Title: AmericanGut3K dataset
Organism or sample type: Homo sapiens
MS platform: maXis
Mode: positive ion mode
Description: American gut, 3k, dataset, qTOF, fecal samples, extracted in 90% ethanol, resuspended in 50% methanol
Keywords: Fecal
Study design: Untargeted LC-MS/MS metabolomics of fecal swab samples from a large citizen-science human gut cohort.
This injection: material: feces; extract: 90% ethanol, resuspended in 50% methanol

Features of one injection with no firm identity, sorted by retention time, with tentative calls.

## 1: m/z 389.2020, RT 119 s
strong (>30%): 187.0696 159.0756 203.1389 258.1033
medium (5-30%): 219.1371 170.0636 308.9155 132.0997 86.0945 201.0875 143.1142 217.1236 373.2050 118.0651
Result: Ion formula probably C16H29N4O7+.

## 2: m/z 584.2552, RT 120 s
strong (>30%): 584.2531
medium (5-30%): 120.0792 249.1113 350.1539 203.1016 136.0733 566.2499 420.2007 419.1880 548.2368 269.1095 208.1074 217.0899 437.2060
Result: Fragments with one fitting formula: 120.0792 C8H10N+. Often a marker: 120.0792 (phenylalanine immonium); isomers are possible.

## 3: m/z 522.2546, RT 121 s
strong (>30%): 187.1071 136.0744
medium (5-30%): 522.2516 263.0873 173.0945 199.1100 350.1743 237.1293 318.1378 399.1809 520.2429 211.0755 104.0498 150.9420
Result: Fragments with one fitting formula: 136.0744 C8H10NO+. Often a marker: 136.0744 (tyrosine immonium); isomers are possible.

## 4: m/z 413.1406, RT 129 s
strong (>30%): 162.0394 281.0980 [C10H13N6O4+] 136.0605 [C5H6N5+]
medium (5-30%): 303.1498 413.1393 [C15H21N6O8+ precursor] 173.0940 121.0874 [C8H11N+•] 143.1165 [C7H15N2O+] 282.1038 186.1233 86.0952 [C5H12N+] 110.0727 134.0907 [C4H12N3O2+] 228.1326 [C10H18N3O3+]
Result: Likely N6-Threonylcarbamoyladenosine, CC(O)C(NC(=O)Nc1ncnc2c1ncn2C1OC(CO)C(O)C1O)C(=O)O or a close isomer (C15H20N6O8, [M+H]+). Likely class: Purine nucleosides. (p = 0.75).
Chance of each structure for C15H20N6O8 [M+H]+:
0.43 N6-Threonylcarbamoyladenosine, CC(O)C(NC(=O)Nc1ncnc2c1ncn2C1OC(CO)C(O)C1O)C(=O)O
0.07 CC(O)C(NC(=O)Nc1ncnc2c1ncn2C1(CO)OCC(O)C1O)C(=O)O
0.04 CC(O)C(NC(=O)Nc1ncnc2c1ncn2C1(O)COC(CO)C1O)C(=O)O
0.46 something else

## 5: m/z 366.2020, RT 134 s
strong (>30%): 120.0792 [C8H10N+] 86.0951 [C5H12N+] 187.1448
medium (5-30%): 129.1038 233.1686 106.0456 357.2055 136.0753 [C8H10NO+] 217.0809 [C8H13N2O5+] 248.1388 [C15H20O3+•] 263.0104 130.0487 [C5H8NO3+] 299.2206 318.1294
Result: Ion formula probably C18H28N3O5+. (p = 0.58).
Chance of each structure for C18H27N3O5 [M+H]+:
0.14 Leu-Phe-Ser, CC(C)CC(N)C(=O)NC(Cc1ccccc1)C(=O)NC(CO)C(=O)O
0.06 Phe-Leu-Ser, CC(C)CC(NC(=O)C(N)Cc1ccccc1)C(=O)NC(CO)C(=O)O
0.06 Leu-Ser-Phe, CC(C)CC(N)C(=O)NC(CO)C(=O)NC(Cc1ccccc1)C(=O)O
0.05 Phe-Ile-Ser, CCC(C)C(NC(=O)C(N)Cc1ccccc1)C(=O)NC(CO)C(=O)O
0.04 Ile-Phe-Ser, CCC(C)C(N)C(=O)NC(Cc1ccccc1)C(=O)NC(CO)C(=O)O
0.65 something else

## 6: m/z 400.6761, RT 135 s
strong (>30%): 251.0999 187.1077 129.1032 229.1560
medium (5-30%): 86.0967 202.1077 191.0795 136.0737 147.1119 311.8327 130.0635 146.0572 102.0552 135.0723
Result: Fragments with one fitting formula: 147.1119 C6H15N2O2+, 130.0635 C9H8N+. Often a marker: 130.0635 (indole methylene); isomers are possible.

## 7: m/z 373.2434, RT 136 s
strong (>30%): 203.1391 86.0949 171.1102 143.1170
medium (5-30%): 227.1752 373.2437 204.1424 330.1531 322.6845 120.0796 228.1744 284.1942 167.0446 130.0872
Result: Fragments with one fitting formula: 143.1170 C7H15N2O+, 120.0796 C8H10N+.

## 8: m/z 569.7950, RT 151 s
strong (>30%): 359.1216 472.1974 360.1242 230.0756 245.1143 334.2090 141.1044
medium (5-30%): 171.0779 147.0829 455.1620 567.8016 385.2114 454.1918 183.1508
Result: No confident match or formula.
